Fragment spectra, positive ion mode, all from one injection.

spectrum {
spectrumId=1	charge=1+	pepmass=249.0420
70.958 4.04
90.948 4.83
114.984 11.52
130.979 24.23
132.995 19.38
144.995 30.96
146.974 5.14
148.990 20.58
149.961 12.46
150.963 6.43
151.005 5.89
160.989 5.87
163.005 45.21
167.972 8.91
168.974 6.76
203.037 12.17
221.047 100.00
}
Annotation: Likely iron adduct ion: FeC9H16NO2Na+. tR 2.3 min.

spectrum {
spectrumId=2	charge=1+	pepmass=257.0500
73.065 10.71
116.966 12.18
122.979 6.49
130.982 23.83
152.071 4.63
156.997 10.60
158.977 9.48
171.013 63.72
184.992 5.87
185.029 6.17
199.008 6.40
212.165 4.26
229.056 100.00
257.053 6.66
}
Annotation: Mass differences fit CO to 229.056. Low-mass fragments fit 73.065 C4H9O+. Formula: undetermined. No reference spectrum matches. tR 2.4 min.

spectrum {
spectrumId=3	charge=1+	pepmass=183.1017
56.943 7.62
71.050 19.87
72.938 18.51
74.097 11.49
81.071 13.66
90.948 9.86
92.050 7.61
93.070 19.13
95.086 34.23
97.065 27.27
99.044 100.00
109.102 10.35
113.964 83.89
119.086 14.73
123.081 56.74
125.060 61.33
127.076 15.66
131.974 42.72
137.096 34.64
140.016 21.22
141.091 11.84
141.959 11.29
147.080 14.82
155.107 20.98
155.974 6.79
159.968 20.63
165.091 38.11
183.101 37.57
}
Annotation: C10H15O3+; most likely C10H14O3 as [M+H]+. No structure assigned. tR 2.4 min.
Peaks: 183.101 = precursor; 165.091 = C10H13O2+ (H2O lost); 155.107 = C9H15O2+ (CO lost); 147.080 = C10H11O+ (2 H2O lost); 141.091 = C8H13O2+ (C2H2O lost); 137.096 = C9H13O+ (CH2O2 lost); 127.076 = C7H11O2+ (C3H4O lost); 125.060 = C7H9O2+ (C3H6O lost); 123.081 = C8H11O+ (C2H4O2 lost); 119.086 = C9H11+ (CH2O2 + H2O lost); 109.102 = C8H13+ (C2H2O3 lost); 99.044 = C5H7O2+ (C5H8O lost); 97.065 = C6H9O+ (C4H6O2 lost); 95.086 = C7H11+ (C3H4O3 lost); 93.070 = C7H9+ (C3H6O3 lost); 81.071 = C6H9+; 71.050 = C4H7O+

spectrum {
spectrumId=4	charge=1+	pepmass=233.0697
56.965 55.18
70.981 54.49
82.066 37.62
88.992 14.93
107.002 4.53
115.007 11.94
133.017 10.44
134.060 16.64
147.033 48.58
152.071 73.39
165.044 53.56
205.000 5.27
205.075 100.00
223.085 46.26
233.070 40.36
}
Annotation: Likely calcium adduct ion: CaC8H17O5+. tR 2.4 min.

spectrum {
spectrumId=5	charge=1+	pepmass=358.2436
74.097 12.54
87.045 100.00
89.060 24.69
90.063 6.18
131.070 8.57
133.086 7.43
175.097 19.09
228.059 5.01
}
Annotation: C15H36NO8+; most likely C15H32O8 as [M+NH4]+. No structure assigned. This scan alone may not settle the call. tR 2.4 min.
Peaks: 175.097 = C8H15O4+; 133.086 = C6H13O3+; 131.070 = C6H11O3+; 89.060 = C4H9O2+; 87.045 = C4H7O2+
Ranked candidates for C15H32O8 [M+NH4]+: COCCOCCOCCOCCOCCOCCOCCO 0.29; OCCCOCCOCCOCCOCCOCCOCCO 0.17; CC(O)COCCOCCOCCOCCOCCOCCO 0.15; CC(CO)OCCOCCOCCOCCOCCOCCO (in silico) 0.03; not listed 0.36

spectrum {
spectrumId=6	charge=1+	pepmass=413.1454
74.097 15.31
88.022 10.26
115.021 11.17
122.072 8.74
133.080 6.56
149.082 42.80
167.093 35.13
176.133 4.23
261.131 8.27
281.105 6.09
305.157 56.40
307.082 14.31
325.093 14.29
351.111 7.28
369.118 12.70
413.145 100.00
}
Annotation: Mass differences fit C5H8O4 to 281.105. Low-mass fragments fit 167.093 C7H11N4O+, 149.082 C7H9N4+, 122.072 C6H8N3+, 74.097 C4H12N+. Formula: undetermined. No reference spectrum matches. tR 2.4 min.

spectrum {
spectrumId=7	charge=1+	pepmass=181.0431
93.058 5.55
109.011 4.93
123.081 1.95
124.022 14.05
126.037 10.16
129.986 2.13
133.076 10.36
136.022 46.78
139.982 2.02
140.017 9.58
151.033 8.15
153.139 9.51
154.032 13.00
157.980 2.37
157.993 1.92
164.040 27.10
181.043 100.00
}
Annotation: C8H9N2OS+; most likely C8H8N2OS as [M+H]+. No structure assigned. tR 2.4 min.
Peaks: 181.043 = precursor; 164.040 = C8H8N2S+•; 154.032 = C7H8NOS+ (HCN lost); 151.033 = C7H7N2S+ (CH2O lost); 140.017 = C6H6NOS+ (C2H3N lost); 136.022 = C7H6NS+ (CH3NO lost); 133.076 = C8H9N2+ (OS lost); 126.037 = C6H8NS+ (C2HNO lost); 124.022 = C6H6NS+ (C2H3NO lost); 109.011 = C6H5S+ (C2H4N2O lost); 93.058 = C6H7N+•

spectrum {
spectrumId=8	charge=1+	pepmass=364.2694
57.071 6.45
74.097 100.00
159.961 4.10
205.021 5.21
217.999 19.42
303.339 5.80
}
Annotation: Tentative composition C18H38NO6+. tR 2.5 min.
Peaks: 57.071 = C4H9+

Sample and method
Acquired on: Q Exactive HF
Preparation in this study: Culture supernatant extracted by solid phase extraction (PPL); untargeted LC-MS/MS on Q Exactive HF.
Extract: solid phase extraction (PPL)
Run type: medium control
Data set: Iron Oxidizing Bacteria Exo-Metabolomics
Tags: Non-targeted Metabolomics, Iron Oxidizing Bacteria, Exo-Metabolome
Accession: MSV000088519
